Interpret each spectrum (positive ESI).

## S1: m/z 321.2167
> 25 %: 84.0810 [C5H10N+],321.2173 [C18H29N2O3+ (precursor)] | 5–25 %: 86.0967 [C5H12N+],98.0601 [C5H8NO+],120.0806 [C8H10N+],126.0549 [C6H8NO2+],130.0862 [C6H12NO2+],150.1277 [C10H16N+] | ≤ 5 %: 60.0561,70.0653 [C4H8N+],72.0811 [C4H10N+],85.0650 [C5H9O+],95.0488 [C6H7O+],114.0661,116.0707 [C5H10NO2+],126.0914 [C7H12NO+],128.1068 [C7H14NO+],162.0931,234.1857 [C15H24NO+ (loss of C3H5NO2)],277.2253,279.2066 [C16H27N2O2+ (loss of C2H2O)],303.1355
Result: Tentative composition C18H29N2O3+. Eluted at 138 s.

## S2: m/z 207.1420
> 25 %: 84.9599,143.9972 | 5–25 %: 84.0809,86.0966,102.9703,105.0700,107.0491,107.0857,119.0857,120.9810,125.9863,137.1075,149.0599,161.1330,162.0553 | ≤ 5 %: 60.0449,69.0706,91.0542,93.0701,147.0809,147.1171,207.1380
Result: No annotation. Eluted at 138 s.

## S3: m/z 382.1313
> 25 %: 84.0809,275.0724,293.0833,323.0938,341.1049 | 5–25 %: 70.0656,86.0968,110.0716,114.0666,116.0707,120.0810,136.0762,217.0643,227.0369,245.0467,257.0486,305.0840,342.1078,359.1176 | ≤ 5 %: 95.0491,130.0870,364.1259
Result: Ranked ion formulas (unconfirmed): C21H21ClN3O2+ (score 0.71, explains 91%). Top candidate: [M+H]+ of C21H20ClN3O2. Assuming C21H21ClN3O2+: peaks explained: 341.1049 C19H18ClN2O2+, 323.0938 C19H16ClN2O+, 305.0840 C19H14ClN2+, 293.0833 C18H14ClN2+, 257.0486 C14H10ClN2O+, 245.0467 C13H10ClN2O+, 227.0369 C13H8ClN2+, 217.0643 C16H9O+, 136.0762 C8H10NO+, 130.0870 C6H12NO2+, 120.0810 C8H10N+, 116.0707 C5H10NO2+, 114.0666 C4H8N3O+, 110.0716 C5H8N3+, 95.0491 C6H7O+, 86.0968 C5H12N+, 84.0809 C5H10N+, 70.0656 C4H8N+. Eluted at 140 s.

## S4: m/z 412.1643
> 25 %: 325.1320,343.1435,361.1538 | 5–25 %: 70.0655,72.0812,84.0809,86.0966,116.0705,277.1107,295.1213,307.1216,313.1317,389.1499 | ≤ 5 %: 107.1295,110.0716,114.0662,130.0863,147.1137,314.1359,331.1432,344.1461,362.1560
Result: Ranked ion formulas (unconfirmed): C16H30NO9S+ (score 0.61, explains 91%). Assuming C16H30NO9S+: assigned ions: 343.1435 C13H27O8S+, 325.1320 C13H25O7S+, 313.1317 C12H25O7S+, 307.1216 C13H23O6S+, 295.1213 C12H23O6S+, 277.1107 C12H21O5S+. Eluted at 140 s.

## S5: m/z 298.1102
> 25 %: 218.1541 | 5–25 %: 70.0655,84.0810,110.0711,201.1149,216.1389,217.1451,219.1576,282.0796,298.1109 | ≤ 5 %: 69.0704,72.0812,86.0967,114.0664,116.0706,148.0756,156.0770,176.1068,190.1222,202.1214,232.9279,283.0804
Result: Tentative composition C12H21NNaO4S+. Another ion of the same compound would help confirm this. Much of the strong signal is not assigned to this ion. Eluted at 148 s.

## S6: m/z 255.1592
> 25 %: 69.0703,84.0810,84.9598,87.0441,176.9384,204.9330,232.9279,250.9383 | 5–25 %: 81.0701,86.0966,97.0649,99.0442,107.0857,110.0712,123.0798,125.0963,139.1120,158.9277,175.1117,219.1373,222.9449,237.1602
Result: Precursor loses 2 H2O to 219.1373. By mass alone: 139.1120 C9H15O+, 125.0963 C8H13O+, 110.0712 C5H8N3+, 107.0857 C8H11+, 99.0442 C5H7O2+, 97.0649 C6H9O+, 87.0441 C4H7O2+, 86.0966 C5H12N+, 84.0810 C5H10N+, 81.0701 C6H9+, 69.0703 C5H9+. Often a marker: 84.0810 (lysine or pipecolate immonium); isomers are possible. Eluted at 148 s.

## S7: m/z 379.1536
> 25 %: 84.0810 [C5H10N+],128.0707 [C6H10NO2+],149.0743 [C5H13N2OS+],205.1001 [C8H17N2O2S+],249.0909 [C9H17N2O4S+] | 5–25 %: 70.0655 [C4H8N+],72.0813 [C4H10N+],86.0602 [C4H8NO+],86.0965 [C5H12N+],110.0716,114.0668,116.0704 [C5H10NO2+],117.0369 [C5H9OS+],120.0475 [C4H10NOS+],120.0810 [C8H10N+],130.0865 [C6H12NO2+],132.0478 [C5H10NOS+],166.0865 [C9H12NO2+],261.1257 [C11H21N2O3S+],317.1532 [C14H25N2O4S+ (loss of CH2O3)],360.1656,361.1389
Result: Tentative composition C15H27N2O7S+. Eluted at 151 s.

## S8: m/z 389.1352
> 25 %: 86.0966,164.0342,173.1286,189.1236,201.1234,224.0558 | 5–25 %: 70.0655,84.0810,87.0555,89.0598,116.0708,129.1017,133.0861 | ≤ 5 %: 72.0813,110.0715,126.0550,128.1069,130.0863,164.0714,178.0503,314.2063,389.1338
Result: By mass alone: 133.0861 C6H13O3+, 116.0708 C5H10NO2+, 89.0598 C4H9O2+, 87.0555 C3H7N2O+, 86.0966 C5H12N+, 84.0810 C5H10N+, 70.0655 C4H8N+. Often a marker: 86.0966 (leucine or isoleucine immonium); isomers are possible. Ranked ion formulas (unconfirmed): C19H21N2O7+ (score 0.31, explains 96%). Eluted at 152 s.

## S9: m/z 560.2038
> 25 %: 70.0655 [C4H8N+],72.0811 [C4H10N+],86.0966 [C5H12N+],101.0709 [C4H9N2O+],127.0868 [C6H11N2O+],156.0771 [C6H10N3O2+],316.2000 [C16H27N3NaO2+],480.2476 [C25H35N3NaO5+ (loss of SO3)],481.2510 | 5–25 %: 84.0446 [C4H6NO+],84.0809 [C5H10N+],110.0714 [C5H8N3+],155.0814 [C7H11N2O2+],157.0494 [C7H9O4+],163.0108 [C5H4N2NaO3+],251.0548 [C12H11O6+],317.2057
Result: Ion C25H35N3NaO8S+, likely [M+Na]+ of C25H35N3O8S; structure open. Another ion of the same compound would help confirm this. Eluted at 153 s.

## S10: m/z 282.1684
> 25 %: 70.0655 [C4H8N+],82.0655 [C5H8N+],84.0810 [C5H10N+],237.1969,239.1257,282.1711 [C15H24NO4+ (precursor)] | 5–25 %: 72.0812 [C4H10N+],86.0964 [C5H12N+],95.0600,95.0855 [C7H11+],110.0712,114.0661,120.0811 [C8H10N+],145.0754,183.1132,206.0399,218.9223,223.0257,237.1593,238.1131,241.0387,264.1587 [C15H22NO3+ (loss of H2O)]
Result: Tentative composition C15H24NO4+. Another ion of the same compound would help confirm this. Eluted at 155 s.

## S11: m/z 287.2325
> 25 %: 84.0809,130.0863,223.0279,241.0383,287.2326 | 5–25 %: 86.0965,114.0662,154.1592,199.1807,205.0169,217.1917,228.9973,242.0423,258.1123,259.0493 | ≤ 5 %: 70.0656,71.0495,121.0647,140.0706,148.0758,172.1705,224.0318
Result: Tentative composition C15H31N2O3+. This scan alone may not settle the call. Eluted at 156 s.

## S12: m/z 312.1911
> 25 %: 126.0551 [C6H8NO2+],188.0703,294.1810 [C15H24N3O3+ (loss of H2O)],312.1915 [C15H26N3O4+ (precursor)] | 5–25 %: 70.0656 [C4H8N+],72.0811 [C4H10N+],84.0811 [C5H10N+],86.0966 [C5H12N+],110.0712 [C5H8N3+],114.0665 [C4H8N3O+],146.0602 [C9H8NO+],184.0603 [C8H10NO4+] | ≤ 5 %: 69.0703 [C5H9+],74.0717,121.0648 [C8H9O+],130.0656 [C9H8N+],138.0554 [C7H8NO2+],167.1541 [C10H19N2+],170.0600 [C11H8NO+],248.9004,265.1776,293.1359
Result: Tentative composition C15H26N3O4+. Eluted at 159 s.

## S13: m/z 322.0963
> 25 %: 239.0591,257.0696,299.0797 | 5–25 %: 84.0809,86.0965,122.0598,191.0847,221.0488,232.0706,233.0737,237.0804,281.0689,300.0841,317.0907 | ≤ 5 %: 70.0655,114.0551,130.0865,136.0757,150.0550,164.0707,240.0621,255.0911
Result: By mass alone: 86.0965 C5H12N+, 84.0809 C5H10N+. Eluted at 162 s.

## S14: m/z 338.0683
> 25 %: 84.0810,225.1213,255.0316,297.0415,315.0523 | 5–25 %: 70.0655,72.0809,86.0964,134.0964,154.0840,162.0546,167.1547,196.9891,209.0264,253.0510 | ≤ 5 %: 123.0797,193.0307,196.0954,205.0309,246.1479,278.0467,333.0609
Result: By mass alone: 134.0964 C9H12N+, 86.0964 C5H12N+, 84.0810 C5H10N+, 72.0809 C4H10N+, 70.0655 C4H8N+. Often a marker: 84.0810 (lysine or pipecolate immonium); isomers are possible. Eluted at 162 s.

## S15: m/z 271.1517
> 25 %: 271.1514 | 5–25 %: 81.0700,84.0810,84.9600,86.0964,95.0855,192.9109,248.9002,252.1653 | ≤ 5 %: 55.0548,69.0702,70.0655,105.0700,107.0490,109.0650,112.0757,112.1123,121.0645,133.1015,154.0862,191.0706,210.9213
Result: Likely inorganic or metal-containing ion. This scan alone may not settle the call. Eluted at 163 s.
